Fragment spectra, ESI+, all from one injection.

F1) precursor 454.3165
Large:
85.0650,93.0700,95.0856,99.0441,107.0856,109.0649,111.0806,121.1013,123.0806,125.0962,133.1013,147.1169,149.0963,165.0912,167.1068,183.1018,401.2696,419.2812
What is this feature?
Likely formula C25H40O6 ([M+NH4]+, ion C25H44NO6+). RT 10.1 min.
Peak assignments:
- 85.0650 C5H9O+
- 93.0700 C7H9+
- 95.0856 C7H11+
- 99.0441 C5H7O2+
- 107.0856 C8H11+
- 109.0649 C7H9O+
- 111.0806 C7H11O+
- 183.1018 C10H15O3+
- 401.2696 C25H37O4+ (loss of 2 H2O + NH3)

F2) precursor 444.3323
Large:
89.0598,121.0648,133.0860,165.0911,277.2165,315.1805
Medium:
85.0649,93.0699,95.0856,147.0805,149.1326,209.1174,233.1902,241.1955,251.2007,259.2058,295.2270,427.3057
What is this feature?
[M+NH4]+ of C24H42O6, probably CC(C)(C)CC(C)(C)c1ccc(OCCOCCOCCOCCOCCO)cc1. Likely class: Benzene and substituted derivatives. A better scan would help confirm this. RT 10.5 min.
Possible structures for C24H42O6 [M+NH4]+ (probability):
- 72% CC(C)(C)CC(C)(C)c1ccc(OCCOCCOCCOCCOCCO)cc1
- 28% something else
Peak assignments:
- 85.0649 C5H9O+
- 93.0699 C7H9+
- 95.0856 C7H11+
- 147.0805 C10H11O+
- 149.1326 C11H17+
- 209.1174 C12H17O3+
- 233.1902 C16H25O+ (*CCOc1ccc(C(C)(C)CC(C)(C)C)cc1)
- 241.1955 C18H25+
- 251.2007 C16H27O2+ (*OCCOc1ccc(C(C)(C)CC(C)(C)C)cc1)
- 295.2270 C18H31O3+ (*OCCOCCOc1ccc(C(C)(C)CC(C)(C)C)cc1)
- 315.1805 C16H27O6+ (*c1ccc(OCCOCCOCCOCCOCCO)cc1)
- 427.3057 C24H43O6+ (loss of NH3)

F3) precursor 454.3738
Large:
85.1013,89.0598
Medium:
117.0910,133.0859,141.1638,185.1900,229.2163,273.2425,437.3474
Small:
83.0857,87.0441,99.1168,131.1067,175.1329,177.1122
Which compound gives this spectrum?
[M+NH4]+ of C23H48O7; a weak lead is CCCCCCCCCCCOCCOCCOCCOCCOCCOCCO or something close to it. RT 10.6 min.
Peak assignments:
- 83.0857 C6H11+
- 85.1013 C6H13+
- 87.0441 C4H7O2+
- 89.0598 C4H9O2+
- 99.1168 C7H15+
- 117.0910 C6H13O2+
- 131.1067 C7H15O2+
- 141.1638 C10H21+
- 175.1329 C9H19O3+
- 177.1122 C8H17O4+
- 185.1900 C12H25O+
- 229.2163 C14H29O2+
- 437.3474 C23H49O7+ (loss of NH3)

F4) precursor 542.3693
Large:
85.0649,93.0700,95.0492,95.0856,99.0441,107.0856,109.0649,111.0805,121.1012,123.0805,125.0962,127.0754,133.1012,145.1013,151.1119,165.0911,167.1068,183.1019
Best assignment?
Likely formula C29H48O8 ([M+NH4]+, ion C29H52NO8+). RT 10.2 min.
Peak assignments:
- 85.0649 C5H9O+
- 93.0700 C7H9+
- 95.0492 C6H7O+
- 95.0856 C7H11+
- 99.0441 C5H7O2+
- 107.0856 C8H11+
- 109.0649 C7H9O+
- 111.0805 C7H11O+
- 183.1019 C10H15O3+

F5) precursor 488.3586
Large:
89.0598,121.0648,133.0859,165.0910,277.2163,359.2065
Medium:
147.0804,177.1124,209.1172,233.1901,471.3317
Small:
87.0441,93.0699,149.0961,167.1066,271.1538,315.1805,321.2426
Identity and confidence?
[M+NH4]+ of C26H46O7, probably CC(C)(C)CC(C)(C)c1ccc(OCCOCCOCCOCCOCCOCCO)cc1. RT 10.5 min.
Possible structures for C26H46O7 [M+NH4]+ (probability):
- 77% CC(C)(C)CC(C)(C)c1ccc(OCCOCCOCCOCCOCCOCCO)cc1
- 23% something else
Peak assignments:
- 87.0441 C4H7O2+
- 93.0699 C7H9+
- 147.0804 C10H11O+
- 209.1172 C12H17O3+
- 233.1901 C16H25O+ (*CCOc1ccc(C(C)(C)CC(C)(C)C)cc1)
- 271.1538 C14H23O5+
- 315.1805 C16H27O6+
- 359.2065 C18H31O7+ (*c1ccc(OCCOCCOCCOCCOCCOCCO)cc1)
- 471.3317 C26H47O7+ (loss of NH3)

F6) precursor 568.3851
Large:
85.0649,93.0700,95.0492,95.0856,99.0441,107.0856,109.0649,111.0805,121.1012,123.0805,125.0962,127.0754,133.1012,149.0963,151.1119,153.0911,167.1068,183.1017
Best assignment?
Likely formula C31H50O8 ([M+NH4]+, ion C31H54NO8+). RT 10.4 min.
Peak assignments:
- 85.0649 C5H9O+
- 93.0700 C7H9+
- 95.0492 C6H7O+
- 95.0856 C7H11+
- 99.0441 C5H7O2+
- 107.0856 C8H11+
- 109.0649 C7H9O+
- 111.0805 C7H11O+
- 183.1017 C10H15O3+

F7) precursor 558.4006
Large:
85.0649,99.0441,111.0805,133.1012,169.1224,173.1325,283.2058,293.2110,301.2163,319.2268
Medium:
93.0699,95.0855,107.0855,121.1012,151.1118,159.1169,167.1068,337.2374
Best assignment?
Tentative composition C30H56NO8+. RT 10.4 min.
Peak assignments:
- 85.0649 C5H9O+
- 93.0699 C7H9+
- 95.0855 C7H11+
- 99.0441 C5H7O2+
- 107.0855 C8H11+
- 111.0805 C7H11O+
- 169.1224 C10H17O2+
- 173.1325 C13H17+
- 283.2058 C20H27O+
- 293.2110 C18H29O3+
- 301.2163 C20H29O2+
- 337.2374 C20H33O4+

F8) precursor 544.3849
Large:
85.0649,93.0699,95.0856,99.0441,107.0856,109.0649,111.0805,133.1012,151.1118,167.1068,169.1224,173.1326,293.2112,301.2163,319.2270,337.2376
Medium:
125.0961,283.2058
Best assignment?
Tentative composition C29H54NO8+. RT 10.1 min.
Peak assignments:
- 85.0649 C5H9O+
- 93.0699 C7H9+
- 95.0856 C7H11+
- 99.0441 C5H7O2+
- 107.0856 C8H11+
- 109.0649 C7H9O+
- 111.0805 C7H11O+
- 169.1224 C10H17O2+
- 173.1326 C13H17+
- 283.2058 C20H27O+
- 293.2112 C18H29O3+
- 337.2376 C20H33O4+

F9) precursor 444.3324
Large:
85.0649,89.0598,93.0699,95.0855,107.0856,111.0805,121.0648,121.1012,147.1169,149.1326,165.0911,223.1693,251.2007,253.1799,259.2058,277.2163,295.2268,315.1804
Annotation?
[M+NH4]+ of C24H42O6, probably CC(C)(C)CC(C)(C)c1ccc(OCCOCCOCCOCCOCCO)cc1. Likely class: Benzene and substituted derivatives. A better scan would help confirm this. RT 10.6 min.
Possible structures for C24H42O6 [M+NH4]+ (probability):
- 71% CC(C)(C)CC(C)(C)c1ccc(OCCOCCOCCOCCOCCO)cc1
- 29% something else
Peak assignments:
- 85.0649 C5H9O+
- 93.0699 C7H9+
- 95.0855 C7H11+
- 107.0856 C8H11+
- 111.0805 C7H11O+
- 149.1326 C11H17+
- 223.1693 C14H23O2+
- 251.2007 C16H27O2+ (*OCCOc1ccc(C(C)(C)CC(C)(C)C)cc1)
- 253.1799 C15H25O3+
- 295.2268 C18H31O3+ (*OCCOCCOc1ccc(C(C)(C)CC(C)(C)C)cc1)
- 315.1804 C16H27O6+ (*c1ccc(OCCOCCOCCOCCOCCO)cc1)

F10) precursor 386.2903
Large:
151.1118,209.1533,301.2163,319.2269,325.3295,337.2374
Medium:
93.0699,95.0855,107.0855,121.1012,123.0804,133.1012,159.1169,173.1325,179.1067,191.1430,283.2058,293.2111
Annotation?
Likely formula C21H36O5 ([M+NH4]+, ion C21H40NO5+). RT 10.2 min.
Peak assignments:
- 93.0699 C7H9+
- 95.0855 C7H11+
- 107.0855 C8H11+
- 173.1325 C13H17+
- 179.1067 C11H15O2+
- 191.1430 C13H19O+
- 209.1533 C13H21O2+
- 283.2058 C20H27O+
- 293.2111 C18H29O3+ (loss of C3H11NO2)
- 301.2163 C20H29O2+ (loss of CH11NO3)
- 319.2269 C20H31O3+ (loss of CH9NO2)
- 337.2374 C20H33O4+ (loss of CH7NO)

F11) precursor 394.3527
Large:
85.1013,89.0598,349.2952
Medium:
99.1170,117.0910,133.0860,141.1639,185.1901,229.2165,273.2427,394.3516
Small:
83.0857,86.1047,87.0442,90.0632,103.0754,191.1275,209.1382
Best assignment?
Likely formula C21H44O5 ([M+NH4]+, ion C21H48NO5+). A better scan would help confirm this. RT 10.7 min.
Peak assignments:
- 83.0857 C6H11+
- 85.1013 C6H13+
- 87.0442 C4H7O2+
- 99.1170 C7H15+
- 103.0754 C5H11O2+
- 117.0910 C6H13O2+
- 141.1639 C10H21+
- 185.1901 C12H25O+
- 191.1275 C9H19O4+
- 209.1382 C9H21O5+
- 349.2952 C19H41O5+ (loss of C2H7N)
- 394.3516 C21H48NO5+ precursor

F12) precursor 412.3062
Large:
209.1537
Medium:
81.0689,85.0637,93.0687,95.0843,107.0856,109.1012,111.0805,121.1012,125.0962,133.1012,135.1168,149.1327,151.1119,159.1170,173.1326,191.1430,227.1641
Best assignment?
Likely formula C23H38O5 ([M+NH4]+, ion C23H42NO5+). RT 10.3 min.
Peak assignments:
- 107.0856 C8H11+
- 109.1012 C8H13+
- 111.0805 C7H11O+
- 135.1168 C10H15+
- 149.1327 C11H17+
- 173.1326 C13H17+
- 191.1430 C13H19O+
- 209.1537 C13H21O2+
- 227.1641 C13H23O3+

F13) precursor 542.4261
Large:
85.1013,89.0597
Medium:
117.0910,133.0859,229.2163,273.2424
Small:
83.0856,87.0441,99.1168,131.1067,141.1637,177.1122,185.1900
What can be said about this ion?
[M+NH4]+ of C27H56O9; a weak lead is CCCCCCCCCCCOCCOCCOCCOCCOCCOCCOCCOCCO or something close to it. Likely class: Organooxygen compounds. RT 10.6 min.
Peak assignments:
- 83.0856 C6H11+
- 85.1013 C6H13+
- 87.0441 C4H7O2+
- 89.0597 C4H9O2+
- 99.1168 C7H15+
- 117.0910 C6H13O2+
- 131.1067 C7H15O2+
- 141.1637 C10H21+
- 177.1122 C8H17O4+
- 185.1900 C12H25O+
- 229.2163 C14H29O2+
- 273.2424 C16H33O3+

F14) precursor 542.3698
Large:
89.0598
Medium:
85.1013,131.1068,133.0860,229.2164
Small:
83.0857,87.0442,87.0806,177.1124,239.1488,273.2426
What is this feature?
Likely formula C29H48O8 ([M+NH4]+, ion C29H52NO8+). A better scan would help confirm this. RT 10.6 min.
Peak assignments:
- 83.0857 C6H11+
- 85.1013 C6H13+
- 87.0442 C4H7O2+
- 87.0806 C5H11O+
- 131.1068 C7H15O2+
- 229.2164 C14H29O2+
- 239.1488 C10H23O6+
- 273.2426 C16H33O3+

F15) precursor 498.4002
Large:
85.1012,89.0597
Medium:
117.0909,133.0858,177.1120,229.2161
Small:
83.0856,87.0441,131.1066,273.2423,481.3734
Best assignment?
[M+NH4]+ of C25H52O8; a weak lead is CCCCCCCCCCCOCCOCCOCCOCCOCCOCCOCCO or something close to it. RT 10.6 min.
Peak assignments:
- 83.0856 C6H11+
- 85.1012 C6H13+
- 87.0441 C4H7O2+
- 89.0597 C4H9O2+
- 117.0909 C6H13O2+
- 131.1066 C7H15O2+
- 177.1120 C8H17O4+
- 229.2161 C14H29O2+
- 273.2423 C16H33O3+
- 481.3734 C25H53O8+ (loss of NH3)

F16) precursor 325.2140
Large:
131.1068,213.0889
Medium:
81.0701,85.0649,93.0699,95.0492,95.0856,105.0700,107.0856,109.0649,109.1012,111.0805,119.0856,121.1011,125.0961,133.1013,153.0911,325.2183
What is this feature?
Small ions: 131.1068 C7H15O2+, 119.0856 C9H11+, 111.0805 C7H11O+, 109.1012 C8H13+, 109.0649 C7H9O+, 107.0856 C8H11+, 105.0700 C8H9+, 95.0856 C7H11+, 95.0492 C6H7O+, 93.0699 C7H9+, 85.0649 C5H9O+, 81.0701 C6H9+. Formula candidates: C15H34O5P+ (score 0.11, explains 96%). RT 10.3 min.

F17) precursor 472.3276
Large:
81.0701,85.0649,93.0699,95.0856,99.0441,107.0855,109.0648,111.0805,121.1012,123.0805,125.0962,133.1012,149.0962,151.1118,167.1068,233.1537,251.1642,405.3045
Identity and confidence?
Likely formula C25H42O7 ([M+NH4]+, ion C25H46NO7+). RT 10.3 min.
Peak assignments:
- 81.0701 C6H9+
- 85.0649 C5H9O+
- 93.0699 C7H9+
- 95.0856 C7H11+
- 99.0441 C5H7O2+
- 107.0855 C8H11+
- 109.0648 C7H9O+
- 111.0805 C7H11O+
- 233.1537 C15H21O2+
- 251.1642 C15H23O3+

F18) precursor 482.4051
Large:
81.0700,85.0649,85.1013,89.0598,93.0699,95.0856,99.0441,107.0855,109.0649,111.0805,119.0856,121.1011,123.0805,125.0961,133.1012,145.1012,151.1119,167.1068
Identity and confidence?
Likely formula C25H52O7 ([M+NH4]+, ion C25H56NO7+). A better scan would help confirm this. RT 10.7 min.
Possible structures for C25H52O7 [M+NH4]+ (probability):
- 9% CCCCCCCCCCCCCOCCOCCOCCOCCOCCOCCO
- 5% CCCCCCCCCCCC(C)OCCOCCOCCOCCOCCOCCO (in silico)
- 86% something else
Peak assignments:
- 81.0700 C6H9+
- 85.0649 C5H9O+
- 85.1013 C6H13+
- 93.0699 C7H9+
- 95.0856 C7H11+
- 99.0441 C5H7O2+
- 107.0855 C8H11+
- 109.0649 C7H9O+
- 111.0805 C7H11O+
- 119.0856 C9H11+

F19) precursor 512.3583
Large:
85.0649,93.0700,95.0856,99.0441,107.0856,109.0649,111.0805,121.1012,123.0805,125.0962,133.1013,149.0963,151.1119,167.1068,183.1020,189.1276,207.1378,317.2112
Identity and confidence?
Likely formula C28H46O7 ([M+NH4]+, ion C28H50NO7+). RT 10.5 min.
Peak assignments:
- 85.0649 C5H9O+
- 93.0700 C7H9+
- 95.0856 C7H11+
- 99.0441 C5H7O2+
- 107.0856 C8H11+
- 109.0649 C7H9O+
- 111.0805 C7H11O+
- 183.1020 C10H15O3+
- 189.1276 C13H17O+
- 207.1378 C13H19O2+

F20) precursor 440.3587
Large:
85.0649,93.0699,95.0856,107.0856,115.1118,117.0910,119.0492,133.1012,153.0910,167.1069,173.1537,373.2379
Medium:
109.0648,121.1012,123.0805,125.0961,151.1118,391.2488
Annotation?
Likely formula C22H46O7 ([M+NH4]+, ion C22H50NO7+). RT 10.2 min.
Peak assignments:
- 85.0649 C5H9O+
- 93.0699 C7H9+
- 95.0856 C7H11+
- 107.0856 C8H11+
- 109.0648 C7H9O+
- 115.1118 C7H15O+
- 117.0910 C6H13O2+
- 119.0492 C8H7O+
- 173.1537 C10H21O2+

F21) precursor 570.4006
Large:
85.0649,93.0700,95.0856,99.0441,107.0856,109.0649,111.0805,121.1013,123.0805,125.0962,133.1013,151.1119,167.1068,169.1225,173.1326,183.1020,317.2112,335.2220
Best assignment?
Tentative composition C31H56NO8+. RT 10.4 min.
Peak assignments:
- 85.0649 C5H9O+
- 93.0700 C7H9+
- 95.0856 C7H11+
- 99.0441 C5H7O2+
- 107.0856 C8H11+
- 109.0649 C7H9O+
- 111.0805 C7H11O+
- 169.1225 C10H17O2+
- 173.1326 C13H17+
- 183.1020 C10H15O3+
- 335.2220 C20H31O4+

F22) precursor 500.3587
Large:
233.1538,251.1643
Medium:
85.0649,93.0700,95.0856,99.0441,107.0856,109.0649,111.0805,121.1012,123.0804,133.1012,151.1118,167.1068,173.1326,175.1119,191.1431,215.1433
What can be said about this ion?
Likely formula C27H46O7 ([M+NH4]+, ion C27H50NO7+). RT 10.2 min.
Peak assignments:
- 85.0649 C5H9O+
- 93.0700 C7H9+
- 95.0856 C7H11+
- 99.0441 C5H7O2+
- 107.0856 C8H11+
- 109.0649 C7H9O+
- 111.0805 C7H11O+
- 173.1326 C13H17+
- 175.1119 C12H15O+
- 191.1431 C13H19O+
- 215.1433 C15H19O+
- 233.1538 C15H21O2+
- 251.1643 C15H23O3+

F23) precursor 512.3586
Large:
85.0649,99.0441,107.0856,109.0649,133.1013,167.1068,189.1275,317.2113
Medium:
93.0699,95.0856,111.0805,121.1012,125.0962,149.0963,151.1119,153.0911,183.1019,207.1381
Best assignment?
Likely formula C28H46O7 ([M+NH4]+, ion C28H50NO7+). RT 10.4 min.
Peak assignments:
- 85.0649 C5H9O+
- 93.0699 C7H9+
- 95.0856 C7H11+
- 99.0441 C5H7O2+
- 107.0856 C8H11+
- 109.0649 C7H9O+
- 111.0805 C7H11O+
- 183.1019 C10H15O3+
- 189.1275 C13H17O+
- 207.1381 C13H19O2+

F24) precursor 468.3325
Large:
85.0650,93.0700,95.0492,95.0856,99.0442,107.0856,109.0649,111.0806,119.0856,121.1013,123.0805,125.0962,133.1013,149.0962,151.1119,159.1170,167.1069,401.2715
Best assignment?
Tentative composition C26H46NO6+. RT 10.3 min.
Peak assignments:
- 85.0650 C5H9O+
- 93.0700 C7H9+
- 95.0492 C6H7O+
- 95.0856 C7H11+
- 99.0442 C5H7O2+
- 107.0856 C8H11+
- 109.0649 C7H9O+
- 111.0806 C7H11O+
- 119.0856 C9H11+

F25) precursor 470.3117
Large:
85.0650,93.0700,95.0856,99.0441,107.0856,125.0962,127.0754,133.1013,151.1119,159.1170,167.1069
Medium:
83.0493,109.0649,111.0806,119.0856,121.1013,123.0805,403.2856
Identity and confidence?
Likely formula C25H40O7 ([M+NH4]+, ion C25H44NO7+). RT 10.2 min.
Peak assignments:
- 83.0493 C5H7O+
- 85.0650 C5H9O+
- 93.0700 C7H9+
- 95.0856 C7H11+
- 99.0441 C5H7O2+
- 107.0856 C8H11+
- 109.0649 C7H9O+
- 111.0806 C7H11O+
- 119.0856 C9H11+

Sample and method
Source given for the study: environmental samples
Acquired on: Q Exactive
Study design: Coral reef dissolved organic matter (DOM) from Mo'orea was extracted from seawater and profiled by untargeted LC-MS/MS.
Method: Q Exactive LC-MS/MS, PPL extract
Material: seawater DOM (PPL extract)
Setting: coral reef, Mo'orea
Title: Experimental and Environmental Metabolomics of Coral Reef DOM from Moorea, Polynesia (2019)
